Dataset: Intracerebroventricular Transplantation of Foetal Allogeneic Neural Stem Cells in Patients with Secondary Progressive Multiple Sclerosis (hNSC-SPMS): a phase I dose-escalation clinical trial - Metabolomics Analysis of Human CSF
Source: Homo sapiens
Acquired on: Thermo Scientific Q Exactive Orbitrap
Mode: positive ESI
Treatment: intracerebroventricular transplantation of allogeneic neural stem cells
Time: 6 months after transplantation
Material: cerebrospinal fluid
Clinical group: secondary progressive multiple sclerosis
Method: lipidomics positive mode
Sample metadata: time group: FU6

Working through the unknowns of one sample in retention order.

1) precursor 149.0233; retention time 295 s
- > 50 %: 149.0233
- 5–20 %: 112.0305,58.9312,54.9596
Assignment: The ion is C8H5O3+. A better scan would help confirm this.

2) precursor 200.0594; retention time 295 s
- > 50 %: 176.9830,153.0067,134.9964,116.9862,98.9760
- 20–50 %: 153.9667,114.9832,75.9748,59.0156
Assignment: Reads as calcium adduct ion (CaC8H13N2Na+). Estimated probability 0.68. The spectrum may be mixed.

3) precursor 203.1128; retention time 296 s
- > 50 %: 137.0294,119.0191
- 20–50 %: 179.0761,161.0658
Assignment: Reads as magnesium adduct ion (MgC8H19O4+). Estimated probability 0.80.

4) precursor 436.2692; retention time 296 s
- > 50 %: 209.1169 [C12H17O3+]
- 20–50 %: 295.2194,209.1420 [C12H19NO2+•],135.0818 [C9H11O+],75.0495
Assignment: Ion formula probably C24H38NO6+. A better scan would help confirm this. Estimated probability 0.87.

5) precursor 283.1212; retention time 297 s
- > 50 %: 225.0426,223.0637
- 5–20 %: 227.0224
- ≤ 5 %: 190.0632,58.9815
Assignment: Reads as siloxane background ion. Estimated probability 0.95.

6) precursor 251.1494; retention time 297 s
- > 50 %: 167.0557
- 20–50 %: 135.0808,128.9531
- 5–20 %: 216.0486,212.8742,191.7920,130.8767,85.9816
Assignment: Reads as siloxane background ion. Estimated probability 0.95. The spectrum may be mixed.

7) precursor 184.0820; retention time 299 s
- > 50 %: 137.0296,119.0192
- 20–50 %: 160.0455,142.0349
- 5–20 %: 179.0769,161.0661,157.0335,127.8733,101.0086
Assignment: Reads as magnesium adduct ion (MgC7H14NO3+). Estimated probability 0.67.

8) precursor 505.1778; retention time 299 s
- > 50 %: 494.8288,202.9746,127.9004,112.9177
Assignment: Reads as siloxane background ion. A better scan would help confirm this. Estimated probability 0.93.

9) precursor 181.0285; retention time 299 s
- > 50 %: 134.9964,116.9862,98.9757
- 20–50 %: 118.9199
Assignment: Reads as calcium adduct ion (CaC6H9N2O2+). Estimated probability 0.77. The spectrum may be mixed.

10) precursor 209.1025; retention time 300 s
- > 50 %: 167.0555 [C5H11O6+ loss of C3H6]
- 20–50 %: 135.0806
- 5–20 %: 209.1018 [precursor],149.0454 [C5H9O5+ loss of C3H8O],149.0233
- ≤ 5 %: 169.0348,92.9031
Assignment: Ion formula probably C8H17O6+. Estimated probability 0.56.
Possible structures for C8H16O6 [M+H]+ (probability): 19% propan-2-yl (2S,3R,4R)-2,3,4,5-tetrahydroxypentanoate, CC(C)OC(=O)C(O)C(O)C(O)CO; 81% something else
